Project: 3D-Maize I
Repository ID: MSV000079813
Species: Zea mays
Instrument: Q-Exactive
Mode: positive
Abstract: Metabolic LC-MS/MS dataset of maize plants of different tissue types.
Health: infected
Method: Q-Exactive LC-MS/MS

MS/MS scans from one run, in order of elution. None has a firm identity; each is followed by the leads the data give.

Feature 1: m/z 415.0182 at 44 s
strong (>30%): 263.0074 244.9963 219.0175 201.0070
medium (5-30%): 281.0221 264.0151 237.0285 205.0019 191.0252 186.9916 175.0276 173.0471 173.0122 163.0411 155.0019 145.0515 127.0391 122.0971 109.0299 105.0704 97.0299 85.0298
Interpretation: Small ions: 127.0391 C6H7O3+, 122.0971 C8H12N+, 105.0704 C8H9+. Formula: undetermined. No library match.

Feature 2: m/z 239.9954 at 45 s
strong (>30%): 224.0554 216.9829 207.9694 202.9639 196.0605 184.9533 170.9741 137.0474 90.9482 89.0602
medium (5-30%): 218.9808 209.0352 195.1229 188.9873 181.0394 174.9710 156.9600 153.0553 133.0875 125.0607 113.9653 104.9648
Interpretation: Reads as inorganic or metal-containing ion. A better scan would help confirm this. (p = 0.78)

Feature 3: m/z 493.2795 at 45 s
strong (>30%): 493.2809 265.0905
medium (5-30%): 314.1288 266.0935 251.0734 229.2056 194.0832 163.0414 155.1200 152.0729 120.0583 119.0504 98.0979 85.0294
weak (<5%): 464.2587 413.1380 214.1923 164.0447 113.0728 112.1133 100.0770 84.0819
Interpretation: Tentative composition C28H37N4O4+. A better scan would help confirm this.

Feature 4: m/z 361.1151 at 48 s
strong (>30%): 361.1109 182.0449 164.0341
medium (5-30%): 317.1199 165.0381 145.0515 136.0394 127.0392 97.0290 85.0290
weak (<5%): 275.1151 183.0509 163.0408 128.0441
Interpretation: Small ions: 127.0392 C6H7O3+, 97.0290 C5H5O2+, 85.0290 C4H5O2+. Formula: undetermined. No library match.

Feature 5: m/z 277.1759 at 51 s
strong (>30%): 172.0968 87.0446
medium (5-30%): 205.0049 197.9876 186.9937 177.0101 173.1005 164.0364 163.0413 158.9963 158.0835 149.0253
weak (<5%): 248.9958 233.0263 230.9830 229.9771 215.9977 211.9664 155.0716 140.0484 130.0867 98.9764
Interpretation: Tentative composition C12H25N2O5+. A better scan would help confirm this. (p = 0.88).
Fragment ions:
- m/z 87.0446 C4H7O2+ loss of C8H18N2O3
- m/z 172.0968 C8H14NO3+ loss of C4H11NO2

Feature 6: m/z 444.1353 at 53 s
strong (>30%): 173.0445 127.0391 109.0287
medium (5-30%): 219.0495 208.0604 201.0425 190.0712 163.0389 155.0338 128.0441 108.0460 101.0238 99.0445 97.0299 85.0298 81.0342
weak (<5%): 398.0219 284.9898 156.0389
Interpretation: C15H26NO14+; most likely C15H22O14 as [M+NH4]+. No structure assigned. Class: Organooxygen compounds. (p = 0.83).
Fragment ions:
- m/z 81.0342 C5H5O+
- m/z 99.0445 C5H7O2+
- m/z 101.0238 C4H5O3+
- m/z 109.0287 C6H5O2+
- m/z 127.0391 C6H7O3+
- m/z 155.0338 C7H7O4+
- m/z 163.0389 C9H7O3+
- m/z 173.0445 C7H9O5+
- m/z 190.0712 C7H12NO5+
- m/z 208.0604 C10H10NO4+
- m/z 219.0495 C8H11O7+

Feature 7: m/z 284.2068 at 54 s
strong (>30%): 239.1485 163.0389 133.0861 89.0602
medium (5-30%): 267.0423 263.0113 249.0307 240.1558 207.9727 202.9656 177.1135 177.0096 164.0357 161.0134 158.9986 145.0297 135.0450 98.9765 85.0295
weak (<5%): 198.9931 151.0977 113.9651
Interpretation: Tentative composition C12H30NO6+. (p = 0.57).
Fragment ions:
- m/z 89.0602 C4H9O2+ loss of C8H21NO4
- m/z 133.0861 C6H13O3+ loss of C6H17NO3
- m/z 239.1485 C10H23O6+ loss of C2H7N

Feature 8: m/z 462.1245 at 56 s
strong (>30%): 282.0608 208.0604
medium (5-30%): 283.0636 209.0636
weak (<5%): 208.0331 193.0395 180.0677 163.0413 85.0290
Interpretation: Tentative composition C18H24NO13+. (p = 0.57).
Fragment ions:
- m/z 85.0290 C4H5O2+
- m/z 208.0604 C10H10NO4+
- m/z 282.0608 C12H12NO7+ loss of C6H12O6
